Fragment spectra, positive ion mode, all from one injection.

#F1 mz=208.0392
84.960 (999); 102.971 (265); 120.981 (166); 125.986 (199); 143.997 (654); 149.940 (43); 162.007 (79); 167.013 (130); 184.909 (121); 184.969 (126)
Probably not a sample metabolite as such: calcium adduct ion, CaC7H10N3O2+. Observed at 14.6 min.

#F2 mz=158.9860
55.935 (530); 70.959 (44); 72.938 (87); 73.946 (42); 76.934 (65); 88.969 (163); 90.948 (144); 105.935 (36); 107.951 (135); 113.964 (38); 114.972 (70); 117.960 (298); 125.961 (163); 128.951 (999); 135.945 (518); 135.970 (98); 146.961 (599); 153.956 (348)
Reads as inorganic or metal-containing ion. Observed at 14.7 min.

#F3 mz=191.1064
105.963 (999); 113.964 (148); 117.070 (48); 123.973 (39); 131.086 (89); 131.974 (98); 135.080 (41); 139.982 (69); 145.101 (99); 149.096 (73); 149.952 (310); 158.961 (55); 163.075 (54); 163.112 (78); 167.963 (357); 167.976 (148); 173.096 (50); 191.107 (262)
Best ion formula, uncertain: C12H15O2+. Much of the strong signal is not assigned to this ion. Observed at 14.7 min.

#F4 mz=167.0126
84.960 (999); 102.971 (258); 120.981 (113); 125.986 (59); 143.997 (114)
Reads as inorganic or metal-containing ion. Observed at 14.7 min.

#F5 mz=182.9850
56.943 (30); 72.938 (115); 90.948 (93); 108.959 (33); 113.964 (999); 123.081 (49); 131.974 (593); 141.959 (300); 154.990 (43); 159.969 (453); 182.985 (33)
Reads as inorganic or metal-containing ion. Observed at 14.9 min.

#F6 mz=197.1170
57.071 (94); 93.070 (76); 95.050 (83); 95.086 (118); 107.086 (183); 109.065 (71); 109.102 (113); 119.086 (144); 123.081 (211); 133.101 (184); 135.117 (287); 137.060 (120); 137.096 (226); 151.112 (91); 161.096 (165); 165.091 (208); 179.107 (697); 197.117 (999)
Tentatively Loliolide, CC1(C)CC(O)CC2(C)OC(=O)C=C12 or a related isomer (C11H16O3, [M+H]+). Class: Benzofurans. Observed at 14.7 min.
Structure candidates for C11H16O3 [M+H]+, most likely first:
- 0.38 Loliolide, CC1(C)CC(O)CC2(C)OC(=O)C=C12
- 0.62 other
Assigned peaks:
- 57.071 = C4H9+
- 93.070 = C7H9+
- 95.050 = C6H7O+
- 95.086 = C7H11+
- 107.086 = C8H11+ loss of C3H6O3
- 109.065 = C7H9O+ loss of C4H8O2
- 109.102 = C8H13+ loss of C3H4O3
- 119.086 = C9H11+ loss of C2H6O3
- 123.081 = C8H11O+ loss of C3H6O2
- 133.101 = C10H13+ loss of CH2O2 + H2O
- 135.117 = C10H15+ loss of CH2O3
- 137.060 = C8H9O2+ loss of C3H8O
- 137.096 = C9H13O+ loss of C2H4O2
- 151.112 = C10H15O+ loss of CH2O2
- 161.096 = C11H13O+ loss of 2 H2O
- 165.091 = C10H13O2+ loss of CH4O
- 179.107 = C11H15O2+ loss of H2O
- 197.117 = precursor

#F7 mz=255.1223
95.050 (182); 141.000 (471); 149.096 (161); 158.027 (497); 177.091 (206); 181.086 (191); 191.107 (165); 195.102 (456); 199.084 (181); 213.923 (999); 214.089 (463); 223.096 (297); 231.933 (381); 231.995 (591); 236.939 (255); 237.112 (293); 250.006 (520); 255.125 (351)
The ion is C13H19O5+. Another ion of the same compound would help confirm this. Observed at 14.8 min.

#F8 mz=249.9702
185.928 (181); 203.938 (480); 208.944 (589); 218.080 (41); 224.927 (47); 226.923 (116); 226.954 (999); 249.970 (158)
Reads as inorganic or metal-containing ion. Observed at 14.6 min.

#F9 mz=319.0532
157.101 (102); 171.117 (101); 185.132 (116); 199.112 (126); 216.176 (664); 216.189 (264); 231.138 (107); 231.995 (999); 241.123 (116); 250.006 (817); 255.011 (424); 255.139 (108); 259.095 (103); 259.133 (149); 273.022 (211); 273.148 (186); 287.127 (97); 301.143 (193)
Unassigned. Observed at 14.8 min.

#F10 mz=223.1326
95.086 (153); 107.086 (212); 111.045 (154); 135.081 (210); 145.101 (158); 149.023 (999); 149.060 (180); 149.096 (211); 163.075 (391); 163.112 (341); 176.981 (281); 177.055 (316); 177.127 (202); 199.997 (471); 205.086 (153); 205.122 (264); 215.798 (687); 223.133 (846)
The ion is C13H19O3+. Observed at 14.6 min.
Structure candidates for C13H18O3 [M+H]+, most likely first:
- 0.11 C=C1C(=O)CC2CC(C)(C)CC12CC(=O)O
- 0.03 CC1CC=C2C(C)(C)CC=CC2(C(=O)O)O1 (in silico)
- 0.86 other
Assigned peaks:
- 95.086 = C7H11+
- 107.086 = C8H11+
- 111.045 = C6H7O2+
- 135.081 = C9H11O+ loss of C4H8O2
- 145.101 = C11H13+ loss of C2H6O3
- 149.060 = C9H9O2+ loss of C4H10O
- 149.096 = C10H13O+ loss of C3H6O2
- 163.075 = C10H11O2+ loss of C3H8O
- 163.112 = C11H15O+ loss of C2H4O2
- 177.127 = C12H17O+ loss of CH2O2
- 205.122 = C13H17O2+ loss of H2O
- 223.133 = precursor

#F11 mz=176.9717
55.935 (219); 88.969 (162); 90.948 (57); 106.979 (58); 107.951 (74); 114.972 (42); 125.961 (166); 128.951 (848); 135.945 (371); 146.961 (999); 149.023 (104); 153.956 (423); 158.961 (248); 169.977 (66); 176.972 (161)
Reads as inorganic or metal-containing ion. Observed at 14.9 min.

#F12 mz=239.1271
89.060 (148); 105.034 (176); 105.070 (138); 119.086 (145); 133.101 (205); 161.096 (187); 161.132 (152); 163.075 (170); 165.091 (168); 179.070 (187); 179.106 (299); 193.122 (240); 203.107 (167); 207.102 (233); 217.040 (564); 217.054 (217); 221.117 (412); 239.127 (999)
Ion C13H19O4+, likely [M+H]+ of C13H18O4; structure open. This scan alone may not settle the call. Observed at 14.9 min.
Assigned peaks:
- 89.060 = C4H9O2+
- 105.034 = C7H5O+
- 105.070 = C8H9+
- 119.086 = C9H11+
- 133.101 = C10H13+
- 161.096 = C11H13O+ loss of C2H6O3
- 161.132 = C12H17+ loss of CH2O4
- 163.075 = C10H11O2+ loss of C3H8O2
- 165.091 = C10H13O2+ loss of C3H6O2
- 179.070 = C10H11O3+ loss of C3H8O
- 179.106 = C11H15O2+ loss of C2H4O2
- 193.122 = C12H17O2+ loss of CH2O2
- 203.107 = C13H15O2+ loss of 2 H2O
- 207.102 = C12H15O3+ loss of CH4O
- 221.117 = C13H17O3+ loss of H2O
- 239.127 = precursor

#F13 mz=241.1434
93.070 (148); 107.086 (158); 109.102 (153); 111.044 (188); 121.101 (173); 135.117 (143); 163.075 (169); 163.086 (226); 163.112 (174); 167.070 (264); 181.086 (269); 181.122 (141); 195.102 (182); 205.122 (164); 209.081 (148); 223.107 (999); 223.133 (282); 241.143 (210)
Ion C13H21O4+, likely [M+H]+ of C13H20O4; structure open. Observed at 14.8 min.
Assigned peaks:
- 93.070 = C7H9+
- 107.086 = C8H11+
- 109.102 = C8H13+
- 111.044 = C6H7O2+
- 121.101 = C9H13+
- 135.117 = C10H15+
- 163.075 = C10H11O2+ loss of C3H10O2
- 163.112 = C11H15O+ loss of C2H6O3
- 167.070 = C9H11O3+ loss of C4H10O
- 181.086 = C10H13O3+ loss of C3H8O
- 181.122 = C11H17O2+ loss of C2H4O2
- 195.102 = C11H15O3+ loss of C2H6O
- 205.122 = C13H17O2+ loss of 2 H2O
- 223.133 = C13H19O3+ loss of H2O
- 241.143 = precursor

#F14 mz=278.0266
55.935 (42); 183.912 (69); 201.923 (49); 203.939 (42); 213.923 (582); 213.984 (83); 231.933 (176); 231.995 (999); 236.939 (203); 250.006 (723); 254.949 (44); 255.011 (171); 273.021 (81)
Reads as metal adduct ion. Observed at 14.7 min.

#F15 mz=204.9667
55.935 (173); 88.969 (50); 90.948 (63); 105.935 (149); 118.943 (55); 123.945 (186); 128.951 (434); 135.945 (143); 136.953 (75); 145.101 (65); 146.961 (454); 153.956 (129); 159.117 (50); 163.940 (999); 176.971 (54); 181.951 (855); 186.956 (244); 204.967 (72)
Reads as inorganic or metal-containing ion. Observed at 14.9 min.

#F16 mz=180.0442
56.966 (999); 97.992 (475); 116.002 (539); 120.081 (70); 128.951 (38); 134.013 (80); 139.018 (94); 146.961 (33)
Probably not a sample metabolite as such: calcium adduct ion, CaC6H10N3O+. Observed at 14.6 min.

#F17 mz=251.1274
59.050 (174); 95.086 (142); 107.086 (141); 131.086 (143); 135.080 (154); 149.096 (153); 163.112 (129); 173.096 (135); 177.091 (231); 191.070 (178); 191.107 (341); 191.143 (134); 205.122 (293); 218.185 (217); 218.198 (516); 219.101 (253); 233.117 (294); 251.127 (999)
Ion C14H19O4+, likely [M+H]+ of C14H18O4; structure open. Observed at 14.9 min.
Structure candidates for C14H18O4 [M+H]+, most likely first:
- 0.44 Trolox, Cc1c(C)c2c(c(C)c1O)CCC(C)(C(=O)O)O2
- 0.56 other
Assigned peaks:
- 59.050 = C3H7O+
- 95.086 = C7H11+
- 107.086 = C8H11+
- 131.086 = C10H11+
- 135.080 = C9H11O+
- 149.096 = C10H13O+
- 163.112 = C11H15O+ loss of C3H4O3
- 173.096 = C12H13O+ loss of C2H6O3
- 177.091 = C11H13O2+ loss of C3H6O2
- 191.070 = C11H11O3+ loss of C3H8O
- 191.107 = C12H15O2+ loss of C2H4O2
- 205.122 = C13H17O2+ loss of CH2O2
- 219.101 = C13H15O3+ loss of CH4O
- 233.117 = C14H17O3+ loss of H2O
- 251.127 = precursor

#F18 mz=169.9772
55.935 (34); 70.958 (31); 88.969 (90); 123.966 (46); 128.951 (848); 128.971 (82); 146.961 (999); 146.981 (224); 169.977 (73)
Reads as inorganic or metal-containing ion. Observed at 14.9 min.

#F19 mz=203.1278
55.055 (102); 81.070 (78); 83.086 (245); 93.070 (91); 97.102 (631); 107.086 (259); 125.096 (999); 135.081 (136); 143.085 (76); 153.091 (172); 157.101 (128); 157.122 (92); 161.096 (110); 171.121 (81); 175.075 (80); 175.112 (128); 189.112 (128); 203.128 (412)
[M+H]+ of C10H18O4; best candidate, uncertain: COC(=O)CCCCCCCC(=O)O. Observed at 14.6 min.
Structure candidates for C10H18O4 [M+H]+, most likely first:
- 0.63 COC(=O)CCCCCCCC(=O)O
- 0.09 Sebacic acid, O=C(O)CCCCCCCCC(=O)O
- 0.28 other
Assigned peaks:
- 55.055 = C4H7+
- 81.070 = C6H9+
- 83.086 = C6H11+
- 93.070 = C7H9+
- 97.102 = C7H13+
- 107.086 = C8H11+ loss of C2H8O4
- 125.096 = C8H13O+ loss of C2H6O3
- 135.081 = C9H11O+ loss of CH8O3
- 153.091 = C9H13O2+ loss of CH6O2
- 157.122 = C9H17O2+ loss of CH2O2
- 189.112 = C9H17O4+ loss of CH2
- 203.128 = precursor

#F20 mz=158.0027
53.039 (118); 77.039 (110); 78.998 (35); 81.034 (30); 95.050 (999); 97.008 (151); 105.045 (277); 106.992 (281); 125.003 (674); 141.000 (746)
By mass alone: 77.039 C6H5+. Observed at 14.9 min.

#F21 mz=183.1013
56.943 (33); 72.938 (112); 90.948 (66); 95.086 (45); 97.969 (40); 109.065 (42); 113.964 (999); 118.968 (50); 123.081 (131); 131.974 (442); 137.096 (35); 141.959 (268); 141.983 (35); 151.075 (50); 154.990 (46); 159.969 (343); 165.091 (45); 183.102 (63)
The ion is C10H15O3+. This scan alone may not settle the call. Much of the strong signal is not assigned to this ion. Observed at 14.7 min.

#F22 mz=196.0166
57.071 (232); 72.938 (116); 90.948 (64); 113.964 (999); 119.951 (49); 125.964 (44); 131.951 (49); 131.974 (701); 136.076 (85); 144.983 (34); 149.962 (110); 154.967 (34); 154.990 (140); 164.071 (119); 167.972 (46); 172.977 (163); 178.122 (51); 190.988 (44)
Reads as inorganic or metal-containing ion. Observed at 14.7 min.

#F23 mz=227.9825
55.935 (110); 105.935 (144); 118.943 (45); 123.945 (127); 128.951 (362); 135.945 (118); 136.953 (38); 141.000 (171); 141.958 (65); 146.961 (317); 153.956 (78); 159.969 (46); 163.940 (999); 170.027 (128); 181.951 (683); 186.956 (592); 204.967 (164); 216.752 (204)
Reads as inorganic or metal-containing ion. Observed at 14.7 min.

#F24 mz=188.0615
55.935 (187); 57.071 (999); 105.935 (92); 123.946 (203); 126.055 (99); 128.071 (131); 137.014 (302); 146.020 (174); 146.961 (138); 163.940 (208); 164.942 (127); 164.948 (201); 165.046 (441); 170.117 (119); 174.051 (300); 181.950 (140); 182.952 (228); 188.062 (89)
By mass alone: 128.071 C6H10NO2+, 126.055 C6H8NO2+. Observed at 14.6 min.

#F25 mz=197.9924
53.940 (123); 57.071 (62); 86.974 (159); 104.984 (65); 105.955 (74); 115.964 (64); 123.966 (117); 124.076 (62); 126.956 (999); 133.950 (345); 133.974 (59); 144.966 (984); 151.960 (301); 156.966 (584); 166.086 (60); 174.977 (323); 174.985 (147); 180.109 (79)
Reads as inorganic or metal-containing ion. Observed at 14.9 min.

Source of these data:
Source given for the study: environmental samples
Material: algae extract 15% in marine DOM
Method: laboratory 8
Extract: PPL solid-phase extraction
Dataset: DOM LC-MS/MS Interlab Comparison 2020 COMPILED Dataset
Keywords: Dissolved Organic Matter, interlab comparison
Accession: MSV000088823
